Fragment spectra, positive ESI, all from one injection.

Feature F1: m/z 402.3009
<peak mz="402.3017" i="100"/> = C25H40NO3+ precursor
<peak mz="370.2759" i="4"/>
<peak mz="361.1637" i="1"/>
<peak mz="353.1607" i="2"/>
<peak mz="335.1499" i="2"/>
<peak mz="326.2839" i="2"/> = C23H36N+
<peak mz="307.1562" i="2"/>
<peak mz="283.2638" i="18"/> = C18H35O2+
<peak mz="275.1293" i="1"/>
<peak mz="256.2285" i="1"/>
<peak mz="185.1325" i="1"/> = C14H17+
<peak mz="159.1174" i="1"/> = C12H15+
<peak mz="147.1171" i="1"/> = C11H15+
<peak mz="138.1278" i="3"/> = C9H16N+
<peak mz="135.0808" i="1"/> = C9H11O+
<peak mz="133.1012" i="1"/> = C10H13+
<peak mz="131.0856" i="1"/> = C10H11+
<peak mz="119.0859" i="2"/> = C9H11+
<peak mz="112.1123" i="6"/> = C7H14N+
<peak mz="109.1015" i="1"/> = C8H13+
<peak mz="109.0653" i="2"/> = C7H9O+
<peak mz="107.0858" i="2"/> = C8H11+
<peak mz="105.0699" i="2"/> = C8H9+
<peak mz="97.0650" i="1"/> = C6H9O+
<peak mz="95.0858" i="2"/> = C7H11+
<peak mz="93.0702" i="2"/> = C7H9+
<peak mz="91.0542" i="2"/> = C7H7+
<peak mz="81.0702" i="2"/> = C6H9+
Result: Tentative composition C25H40NO3+. (p = 0.84). RT 8.0 min.

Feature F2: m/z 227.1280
<peak mz="227.1276" i="100"/> = C12H19O4+ precursor
<peak mz="209.1525" i="10"/>
<peak mz="209.1166" i="19"/> = C12H17O3+
<peak mz="195.1021" i="12"/> = C11H15O3+
<peak mz="191.1069" i="10"/> = C12H15O2+
<peak mz="189.1124" i="24"/> = C9H17O4+
<peak mz="181.1222" i="16"/> = C11H17O2+
<peak mz="167.1069" i="22"/> = C10H15O2+
<peak mz="167.0707" i="15"/> = C9H11O3+
<peak mz="163.1122" i="15"/> = C11H15O+
<peak mz="153.0911" i="13"/> = C9H13O2+
<peak mz="149.0965" i="21"/> = C10H13O+
<peak mz="135.1170" i="10"/> = C10H15+
<peak mz="135.0805" i="20"/> = C9H11O+
<peak mz="125.0963" i="46"/> = C8H13O+
<peak mz="125.0600" i="10"/> = C7H9O2+
<peak mz="123.0806" i="12"/> = C8H11O+
<peak mz="121.1013" i="23"/> = C9H13+
<peak mz="111.0806" i="10"/> = C7H11O+
<peak mz="109.1013" i="13"/> = C8H13+
<peak mz="109.0649" i="11"/> = C7H9O+
<peak mz="107.0857" i="32"/> = C8H11+
<peak mz="97.1013" i="32"/> = C7H13+
<peak mz="95.0857" i="11"/> = C7H11+
<peak mz="93.0700" i="19"/> = C7H9+
<peak mz="83.0856" i="9"/> = C6H11+
<peak mz="81.0701" i="12"/> = C6H9+
<peak mz="79.0545" i="12"/> = C6H7+
Result: The ion is C12H19O4+. A better scan would help confirm this. (p = 0.98). RT 6.4 min.

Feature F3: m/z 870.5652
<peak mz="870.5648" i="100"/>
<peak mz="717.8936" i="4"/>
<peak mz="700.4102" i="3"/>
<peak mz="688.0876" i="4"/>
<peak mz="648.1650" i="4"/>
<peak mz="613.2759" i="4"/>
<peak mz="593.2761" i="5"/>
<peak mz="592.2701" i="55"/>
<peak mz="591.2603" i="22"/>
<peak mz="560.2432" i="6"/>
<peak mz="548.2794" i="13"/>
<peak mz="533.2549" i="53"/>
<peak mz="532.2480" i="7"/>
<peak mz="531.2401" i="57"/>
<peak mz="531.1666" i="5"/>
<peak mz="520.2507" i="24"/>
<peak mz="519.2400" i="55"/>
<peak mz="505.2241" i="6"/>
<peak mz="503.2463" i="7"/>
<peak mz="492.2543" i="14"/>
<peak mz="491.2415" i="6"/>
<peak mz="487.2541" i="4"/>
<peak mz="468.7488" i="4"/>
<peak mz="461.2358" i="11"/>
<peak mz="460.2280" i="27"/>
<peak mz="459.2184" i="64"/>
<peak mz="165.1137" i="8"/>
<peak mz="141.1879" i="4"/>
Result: Tentative composition C40H88NO14S2+. Another ion of the same compound would help confirm this. RT 13.0 min.

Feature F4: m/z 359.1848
<peak mz="359.1846" i="100"/> = C21H27O5+ precursor
<peak mz="341.2125" i="6"/>
<peak mz="341.1756" i="13"/> = C21H25O4+
<peak mz="341.1394" i="6"/>
<peak mz="313.1805" i="9"/> = C20H25O3+
<peak mz="313.1443" i="5"/> = C19H21O4+
<peak mz="299.1649" i="6"/> = C19H23O3+
<peak mz="295.1700" i="8"/> = C20H23O2+
<peak mz="281.1541" i="5"/> = C19H21O2+
<peak mz="256.2275" i="26"/>
<peak mz="238.2169" i="6"/>
<peak mz="189.0911" i="6"/> = C12H13O2+
<peak mz="187.1117" i="6"/> = C13H15O+
<peak mz="183.1177" i="5"/> = C14H15+
<peak mz="171.1171" i="6"/> = C13H15+
<peak mz="161.0968" i="7"/> = C11H13O+
<peak mz="157.1016" i="7"/> = C12H13+
<peak mz="149.0964" i="6"/> = C10H13O+
<peak mz="135.0804" i="6"/> = C9H11O+
<peak mz="133.1013" i="7"/> = C10H13+
<peak mz="121.1013" i="7"/> = C9H13+
<peak mz="119.0858" i="7"/> = C9H11+
<peak mz="109.0651" i="6"/> = C7H9O+
<peak mz="107.0858" i="7"/> = C8H11+
<peak mz="105.0702" i="6"/> = C8H9+
<peak mz="95.0857" i="8"/> = C7H11+
<peak mz="93.0703" i="7"/> = C7H9+
<peak mz="81.0703" i="6"/> = C6H9+
Result: Tentative composition C21H27O5+. Another ion of the same compound would help confirm this. (p = 0.79). RT 7.5 min.

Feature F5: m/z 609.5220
<peak mz="591.4998" i="3"/>
<peak mz="358.2920" i="2"/>
<peak mz="344.2808" i="20"/> = C19H38NO4+
<peak mz="340.2843" i="4"/>
<peak mz="326.2699" i="60"/> = C19H36NO3+
<peak mz="313.2750" i="4"/>
<peak mz="294.2442" i="4"/>
<peak mz="279.2328" i="2"/>
<peak mz="266.2485" i="4"/> = C17H32NO+
<peak mz="237.2213" i="3"/>
<peak mz="219.2109" i="7"/> = C16H27+
<peak mz="183.1387" i="2"/>
<peak mz="163.1488" i="3"/>
<peak mz="149.1330" i="4"/>
<peak mz="137.1330" i="2"/>
<peak mz="135.1173" i="7"/> = C10H15+
<peak mz="123.1172" i="5"/> = C9H15+
<peak mz="121.1016" i="6"/> = C9H13+
<peak mz="111.1173" i="2"/>
<peak mz="109.1014" i="7"/> = C8H13+
<peak mz="107.0859" i="3"/>
<peak mz="97.1015" i="7"/> = C7H13+
<peak mz="95.0858" i="8"/> = C7H11+
<peak mz="93.0703" i="2"/>
<peak mz="90.0552" i="100"/> = C3H8NO2+
<peak mz="84.0811" i="6"/> = C5H10N+
<peak mz="83.0859" i="6"/> = C6H11+
<peak mz="81.0702" i="8"/> = C6H9+
Result: Tentative composition C36H69N2O5+. (p = 0.51). RT 12.7 min.

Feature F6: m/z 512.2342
<peak mz="512.2339" i="30"/> = C21H38NO13+ precursor
<peak mz="477.2206" i="3"/>
<peak mz="459.2036" i="3"/>
<peak mz="431.2081" i="2"/>
<peak mz="384.3226" i="38"/>
<peak mz="366.3120" i="12"/>
<peak mz="227.2122" i="3"/>
<peak mz="212.1652" i="4"/>
<peak mz="194.1548" i="3"/>
<peak mz="173.0964" i="2"/>
<peak mz="165.0912" i="2"/>
<peak mz="159.0807" i="2"/>
<peak mz="156.1386" i="100"/> = C9H18NO+
<peak mz="151.0755" i="3"/>
<peak mz="149.0959" i="2"/>
<peak mz="147.0808" i="2"/>
<peak mz="141.0909" i="2"/>
<peak mz="135.0804" i="2"/>
<peak mz="123.0806" i="2"/>
<peak mz="121.1014" i="2"/>
<peak mz="119.0858" i="2"/>
<peak mz="113.0964" i="2"/>
<peak mz="109.0651" i="3"/>
<peak mz="107.0857" i="2"/>
<peak mz="105.0701" i="2"/>
<peak mz="99.0808" i="6"/> = C6H11O+
<peak mz="95.0496" i="4"/>
<peak mz="81.0702" i="2"/>
Result: Tentative composition C21H38NO13+. This spectrum alone may not be enough to confirm it. (p = 0.59). RT 6.4 min.

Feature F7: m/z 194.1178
<peak mz="194.1169" i="100"/> = C11H16NO2+ precursor
<peak mz="177.0899" i="5"/>
<peak mz="176.1522" i="5"/>
<peak mz="176.1077" i="6"/> = C11H14NO+
<peak mz="176.0708" i="16"/>
<peak mz="176.0349" i="6"/>
<peak mz="166.1222" i="12"/> = C10H16NO+
<peak mz="166.0863" i="11"/> = C9H12NO2+
<peak mz="153.0548" i="6"/>
<peak mz="152.0708" i="8"/> = C8H10NO2+
<peak mz="149.0965" i="5"/> = C10H13O+
<peak mz="149.0601" i="10"/> = C9H9O2+
<peak mz="148.1208" i="6"/>
<peak mz="148.0758" i="13"/> = C9H10NO+
<peak mz="135.0444" i="16"/> = C8H7O2+
<peak mz="134.1048" i="6"/>
<peak mz="134.0603" i="6"/> = C8H8NO+
<peak mz="129.9797" i="7"/>
<peak mz="122.0195" i="8"/>
<peak mz="120.0890" i="5"/>
<peak mz="111.9684" i="9"/>
<peak mz="107.0857" i="7"/> = C8H11+
<peak mz="105.0700" i="8"/> = C8H9+
<peak mz="93.0702" i="6"/> = C7H9+
<peak mz="91.0543" i="5"/> = C7H7+
<peak mz="76.9752" i="5"/>
Result: C11H16NO2+; most likely C11H15NO2 as [M+H]+. No structure assigned. (p = 0.82). RT 15.0 min.

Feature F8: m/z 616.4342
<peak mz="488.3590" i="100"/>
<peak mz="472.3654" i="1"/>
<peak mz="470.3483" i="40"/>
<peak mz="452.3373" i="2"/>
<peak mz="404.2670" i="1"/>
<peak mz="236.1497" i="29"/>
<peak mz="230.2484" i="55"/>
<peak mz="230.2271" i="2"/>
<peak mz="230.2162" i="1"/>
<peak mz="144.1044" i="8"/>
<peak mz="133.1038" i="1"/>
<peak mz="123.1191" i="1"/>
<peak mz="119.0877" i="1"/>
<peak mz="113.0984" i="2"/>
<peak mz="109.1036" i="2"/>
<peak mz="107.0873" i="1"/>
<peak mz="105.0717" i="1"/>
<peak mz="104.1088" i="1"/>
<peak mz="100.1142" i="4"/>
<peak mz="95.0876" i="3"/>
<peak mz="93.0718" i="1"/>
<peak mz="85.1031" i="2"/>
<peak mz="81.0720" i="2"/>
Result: Ranked ion formulas (unconfirmed): C33H63NO7P+ (score 0.48, explains 62%). RT 9.6 min.

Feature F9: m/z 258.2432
<peak mz="258.2438" i="100"/> = C15H32NO2+ precursor
<peak mz="241.1441" i="6"/>
<peak mz="240.1409" i="1"/>
<peak mz="223.1334" i="26"/>
<peak mz="217.0863" i="2"/>
<peak mz="208.1418" i="3"/>
<peak mz="205.1229" i="8"/>
<peak mz="195.1384" i="2"/>
<peak mz="187.1121" i="1"/>
<peak mz="180.1469" i="2"/>
<peak mz="177.1279" i="4"/>
<peak mz="159.1171" i="1"/>
<peak mz="158.1906" i="4"/>
<peak mz="155.1068" i="1"/>
<peak mz="135.1172" i="1"/>
<peak mz="125.0965" i="1"/>
<peak mz="123.0807" i="1"/>
<peak mz="121.1014" i="2"/>
<peak mz="120.0892" i="1"/>
<peak mz="119.0856" i="1"/>
<peak mz="109.1016" i="1"/>
<peak mz="107.0859" i="1"/>
<peak mz="105.0702" i="1"/>
<peak mz="101.0600" i="90"/> = C5H9O2+
<peak mz="95.0858" i="1"/>
<peak mz="93.0702" i="1"/>
<peak mz="81.0701" i="1"/>
Result: The ion is C15H32NO2+. A better scan would help confirm this. (p = 0.96). RT 7.2 min.

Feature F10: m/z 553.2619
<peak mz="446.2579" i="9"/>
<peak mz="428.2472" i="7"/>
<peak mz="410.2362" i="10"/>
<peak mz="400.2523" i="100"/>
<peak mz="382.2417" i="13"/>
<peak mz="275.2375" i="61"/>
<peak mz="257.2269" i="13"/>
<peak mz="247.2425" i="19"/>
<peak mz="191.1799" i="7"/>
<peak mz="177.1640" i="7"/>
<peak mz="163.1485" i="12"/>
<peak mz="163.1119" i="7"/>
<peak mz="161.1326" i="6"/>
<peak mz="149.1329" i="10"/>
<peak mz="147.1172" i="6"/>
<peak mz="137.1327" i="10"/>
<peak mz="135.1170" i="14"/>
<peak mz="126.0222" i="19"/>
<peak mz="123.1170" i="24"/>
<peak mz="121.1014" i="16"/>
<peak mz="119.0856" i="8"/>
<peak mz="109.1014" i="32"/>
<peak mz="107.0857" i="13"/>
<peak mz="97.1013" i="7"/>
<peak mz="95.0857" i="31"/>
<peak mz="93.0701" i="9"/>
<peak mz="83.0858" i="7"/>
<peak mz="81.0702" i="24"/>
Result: Fragments with one fitting formula: 163.1485 C12H19+, 163.1119 C11H15O+, 161.1326 C12H17+, 149.1329 C11H17+, 147.1172 C11H15+, 137.1327 C10H17+, 135.1170 C10H15+, 123.1170 C9H15+, 121.1014 C9H13+, 119.0856 C9H11+, 109.1014 C8H13+, 107.0857 C8H11+, 97.1013 C7H13+, 95.0857 C7H11+, 93.0701 C7H9+, 83.0858 C6H11+, 81.0702 C6H9+. Ranked ion formulas (unconfirmed): C24H45N2O8S2+ (score 0.08, explains 100%). RT 7.2 min.

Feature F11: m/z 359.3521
<peak mz="323.3312" i="71"/> = C22H43O+
<peak mz="305.3203" i="11"/> = C22H41+
<peak mz="292.2357" i="4"/>
<peak mz="189.1127" i="8"/>
<peak mz="179.1797" i="4"/> = C13H23+
<peak mz="165.1640" i="8"/> = C12H21+
<peak mz="151.1484" i="9"/> = C11H19+
<peak mz="139.1483" i="5"/> = C10H19+
<peak mz="139.1119" i="7"/> = C9H15O+
<peak mz="137.1327" i="19"/> = C10H17+
<peak mz="133.1011" i="4"/>
<peak mz="125.1326" i="22"/> = C9H17+
<peak mz="123.1169" i="44"/> = C9H15+
<peak mz="121.1014" i="8"/> = C9H13+
<peak mz="119.0858" i="4"/>
<peak mz="111.1170" i="58"/> = C8H15+
<peak mz="111.0806" i="6"/> = C7H11O+
<peak mz="109.1013" i="81"/> = C8H13+
<peak mz="107.0856" i="6"/> = C8H11+
<peak mz="99.0807" i="6"/> = C6H11O+
<peak mz="97.1013" i="97"/> = C7H13+
<peak mz="95.0857" i="100"/> = C7H11+
<peak mz="93.0700" i="6"/> = C7H9+
<peak mz="85.1014" i="11"/> = C6H13+
<peak mz="85.0650" i="16"/> = C5H9O+
<peak mz="83.0858" i="83"/> = C6H11+
<peak mz="81.0702" i="84"/> = C6H9+
<peak mz="79.0545" i="4"/>
Result: C22H47O3+; most likely C22H46O3 as [M+H]+. No structure assigned. (p = 0.89). RT 10.8 min.

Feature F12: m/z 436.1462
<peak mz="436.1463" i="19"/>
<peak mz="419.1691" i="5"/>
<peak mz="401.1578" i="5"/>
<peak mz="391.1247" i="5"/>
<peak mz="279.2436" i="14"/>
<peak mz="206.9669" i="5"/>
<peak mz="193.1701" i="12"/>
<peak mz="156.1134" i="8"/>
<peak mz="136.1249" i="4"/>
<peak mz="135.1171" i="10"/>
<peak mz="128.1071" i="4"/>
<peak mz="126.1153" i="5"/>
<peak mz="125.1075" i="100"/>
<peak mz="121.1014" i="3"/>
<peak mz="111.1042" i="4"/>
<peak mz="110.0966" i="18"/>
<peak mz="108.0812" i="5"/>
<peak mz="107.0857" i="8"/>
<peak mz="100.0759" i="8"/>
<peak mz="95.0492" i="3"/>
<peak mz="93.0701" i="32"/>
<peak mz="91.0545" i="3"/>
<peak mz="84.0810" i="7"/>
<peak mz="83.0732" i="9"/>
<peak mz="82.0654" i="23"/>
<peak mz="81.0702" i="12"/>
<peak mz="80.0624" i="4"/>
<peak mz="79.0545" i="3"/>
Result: Fragments with one fitting formula: 156.1134 C7H14N3O+, 135.1171 C10H15+, 125.1075 C7H13N2+, 110.0966 C7H12N+, 107.0857 C8H11+, 100.0759 C5H10NO+, 93.0701 C7H9+, 84.0810 C5H10N+, 82.0654 C5H8N+, 81.0702 C6H9+. RT 5.9 min.

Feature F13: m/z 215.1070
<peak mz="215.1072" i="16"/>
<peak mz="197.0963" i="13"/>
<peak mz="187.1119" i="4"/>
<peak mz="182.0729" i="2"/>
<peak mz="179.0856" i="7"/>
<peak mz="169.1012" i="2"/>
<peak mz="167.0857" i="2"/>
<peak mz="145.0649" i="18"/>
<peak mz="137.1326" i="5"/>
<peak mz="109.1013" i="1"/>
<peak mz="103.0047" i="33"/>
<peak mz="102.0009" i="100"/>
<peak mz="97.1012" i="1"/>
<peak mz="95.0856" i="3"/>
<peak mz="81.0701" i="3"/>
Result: Tentative composition C14H15O2+. Some main peaks are unassigned, so the spectrum may be mixed. RT 9.4 min.

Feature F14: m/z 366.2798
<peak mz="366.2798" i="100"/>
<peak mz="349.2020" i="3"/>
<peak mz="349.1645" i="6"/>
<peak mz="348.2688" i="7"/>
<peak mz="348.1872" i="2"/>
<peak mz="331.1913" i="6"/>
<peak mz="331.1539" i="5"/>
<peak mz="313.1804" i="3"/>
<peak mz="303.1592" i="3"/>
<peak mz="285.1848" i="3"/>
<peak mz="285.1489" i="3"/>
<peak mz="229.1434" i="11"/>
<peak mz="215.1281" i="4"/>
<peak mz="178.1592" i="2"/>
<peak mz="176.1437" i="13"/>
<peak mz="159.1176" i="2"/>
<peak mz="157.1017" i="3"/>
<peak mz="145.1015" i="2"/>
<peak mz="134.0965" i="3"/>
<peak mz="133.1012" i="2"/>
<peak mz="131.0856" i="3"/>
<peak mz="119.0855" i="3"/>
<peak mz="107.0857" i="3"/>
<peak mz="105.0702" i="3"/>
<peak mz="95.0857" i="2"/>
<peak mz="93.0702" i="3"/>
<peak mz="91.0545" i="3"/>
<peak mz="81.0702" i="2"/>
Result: Mass differences fit H2O to 348.2688. Fragments with one fitting formula: 157.1017 C12H13+, 145.1015 C11H13+, 134.0965 C9H12N+, 133.1012 C10H13+, 131.0856 C10H11+, 119.0855 C9H11+, 107.0857 C8H11+, 105.0702 C8H9+, 95.0857 C7H11+, 93.0702 C7H9+, 91.0545 C7H7+, 81.0702 C6H9+. RT 7.7 min.

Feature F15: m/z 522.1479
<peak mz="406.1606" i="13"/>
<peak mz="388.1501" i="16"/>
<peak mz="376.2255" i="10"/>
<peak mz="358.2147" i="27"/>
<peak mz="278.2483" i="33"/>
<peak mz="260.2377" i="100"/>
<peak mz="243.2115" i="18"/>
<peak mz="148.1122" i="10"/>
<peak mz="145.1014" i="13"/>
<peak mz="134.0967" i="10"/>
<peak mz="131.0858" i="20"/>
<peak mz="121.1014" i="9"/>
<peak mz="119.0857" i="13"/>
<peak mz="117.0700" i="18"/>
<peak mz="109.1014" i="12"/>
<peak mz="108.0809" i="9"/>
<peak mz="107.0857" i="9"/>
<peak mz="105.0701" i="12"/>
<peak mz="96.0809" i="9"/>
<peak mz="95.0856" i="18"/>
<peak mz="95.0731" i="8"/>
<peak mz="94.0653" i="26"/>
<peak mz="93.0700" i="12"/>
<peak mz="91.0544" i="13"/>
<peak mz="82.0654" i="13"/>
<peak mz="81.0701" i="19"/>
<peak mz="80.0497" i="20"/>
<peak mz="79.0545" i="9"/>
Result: Fragments with one fitting formula: 148.1122 C10H14N+, 145.1014 C11H13+, 134.0967 C9H12N+, 131.0858 C10H11+, 121.1014 C9H13+, 119.0857 C9H11+, 117.0700 C9H9+, 109.1014 C8H13+, 108.0809 C7H10N+, 107.0857 C8H11+, 105.0701 C8H9+, 96.0809 C6H10N+, 95.0856 C7H11+, 94.0653 C6H8N+, 93.0700 C7H9+, 91.0544 C7H7+, 82.0654 C5H8N+, 81.0701 C6H9+, 80.0497 C5H6N+, 79.0545 C6H7+. RT 8.8 min.

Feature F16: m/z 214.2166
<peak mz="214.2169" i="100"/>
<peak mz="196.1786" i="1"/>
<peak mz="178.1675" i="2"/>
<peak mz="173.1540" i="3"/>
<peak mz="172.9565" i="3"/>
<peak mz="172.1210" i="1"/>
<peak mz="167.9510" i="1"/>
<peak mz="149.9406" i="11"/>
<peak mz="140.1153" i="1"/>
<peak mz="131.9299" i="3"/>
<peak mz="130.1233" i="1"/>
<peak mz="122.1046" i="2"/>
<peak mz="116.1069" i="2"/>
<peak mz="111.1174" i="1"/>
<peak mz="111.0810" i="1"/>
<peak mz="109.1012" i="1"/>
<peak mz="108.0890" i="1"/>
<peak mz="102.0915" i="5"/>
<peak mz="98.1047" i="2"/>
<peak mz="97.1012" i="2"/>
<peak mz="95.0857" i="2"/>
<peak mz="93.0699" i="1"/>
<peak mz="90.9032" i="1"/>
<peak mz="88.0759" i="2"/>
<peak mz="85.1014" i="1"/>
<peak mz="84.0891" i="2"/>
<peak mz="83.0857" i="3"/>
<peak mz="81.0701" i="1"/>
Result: Tentative composition C13H28NO+. This spectrum alone may not be enough to confirm it. RT 10.4 min.

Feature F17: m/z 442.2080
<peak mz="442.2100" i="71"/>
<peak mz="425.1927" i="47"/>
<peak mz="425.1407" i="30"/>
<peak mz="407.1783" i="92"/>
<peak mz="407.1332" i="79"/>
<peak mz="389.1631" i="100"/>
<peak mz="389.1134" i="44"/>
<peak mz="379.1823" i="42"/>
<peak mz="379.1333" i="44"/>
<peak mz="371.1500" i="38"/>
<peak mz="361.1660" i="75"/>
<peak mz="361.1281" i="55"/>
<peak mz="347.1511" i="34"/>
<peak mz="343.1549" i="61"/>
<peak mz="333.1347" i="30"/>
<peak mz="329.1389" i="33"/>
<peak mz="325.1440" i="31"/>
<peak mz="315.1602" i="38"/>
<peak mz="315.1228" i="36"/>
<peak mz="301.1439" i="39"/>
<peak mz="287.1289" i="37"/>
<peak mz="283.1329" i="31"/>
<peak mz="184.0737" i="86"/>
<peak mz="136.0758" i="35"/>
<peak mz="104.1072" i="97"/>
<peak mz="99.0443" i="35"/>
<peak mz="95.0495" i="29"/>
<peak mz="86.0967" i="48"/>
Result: Fragments with one fitting formula: 136.0758 C8H10NO+, 104.1072 C5H14NO+, 99.0443 C5H7O2+, 95.0495 C6H7O+, 86.0967 C5H12N+. RT 5.1 min.

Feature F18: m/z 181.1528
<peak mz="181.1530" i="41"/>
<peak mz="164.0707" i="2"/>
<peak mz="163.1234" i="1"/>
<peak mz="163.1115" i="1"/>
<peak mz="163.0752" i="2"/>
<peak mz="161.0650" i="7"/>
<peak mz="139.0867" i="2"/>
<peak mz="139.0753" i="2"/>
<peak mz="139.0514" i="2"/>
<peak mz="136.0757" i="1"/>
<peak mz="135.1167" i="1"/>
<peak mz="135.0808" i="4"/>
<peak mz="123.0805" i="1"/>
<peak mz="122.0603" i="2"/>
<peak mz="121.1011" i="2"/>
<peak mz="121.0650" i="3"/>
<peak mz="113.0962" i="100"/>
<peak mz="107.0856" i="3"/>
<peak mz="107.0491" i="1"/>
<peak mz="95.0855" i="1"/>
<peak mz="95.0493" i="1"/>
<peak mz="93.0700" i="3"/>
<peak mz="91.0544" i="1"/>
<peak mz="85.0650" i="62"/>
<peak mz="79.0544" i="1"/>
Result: Not annotated. RT 2.8 min.

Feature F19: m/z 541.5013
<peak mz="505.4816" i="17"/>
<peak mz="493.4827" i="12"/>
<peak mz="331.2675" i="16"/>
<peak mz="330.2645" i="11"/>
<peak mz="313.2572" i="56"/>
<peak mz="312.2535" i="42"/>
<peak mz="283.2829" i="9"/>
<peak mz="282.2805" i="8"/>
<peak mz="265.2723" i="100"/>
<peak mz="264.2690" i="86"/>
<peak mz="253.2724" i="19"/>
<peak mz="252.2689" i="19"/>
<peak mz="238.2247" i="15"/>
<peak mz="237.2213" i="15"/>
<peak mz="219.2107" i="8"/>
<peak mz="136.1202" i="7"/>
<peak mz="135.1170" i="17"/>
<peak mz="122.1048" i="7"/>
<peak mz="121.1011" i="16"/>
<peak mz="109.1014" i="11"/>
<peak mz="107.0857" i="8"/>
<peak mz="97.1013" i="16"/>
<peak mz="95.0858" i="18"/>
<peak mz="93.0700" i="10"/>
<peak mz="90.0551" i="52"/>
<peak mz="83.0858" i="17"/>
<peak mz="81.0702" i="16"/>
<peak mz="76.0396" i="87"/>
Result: The ion is C33H66NO4+. What was isolated is the M+1 isotope of that ion. (p = 0.94). RT 12.2 min.

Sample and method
Source given for the study: environmental samples
Acquired on: Q Exactive
Preparation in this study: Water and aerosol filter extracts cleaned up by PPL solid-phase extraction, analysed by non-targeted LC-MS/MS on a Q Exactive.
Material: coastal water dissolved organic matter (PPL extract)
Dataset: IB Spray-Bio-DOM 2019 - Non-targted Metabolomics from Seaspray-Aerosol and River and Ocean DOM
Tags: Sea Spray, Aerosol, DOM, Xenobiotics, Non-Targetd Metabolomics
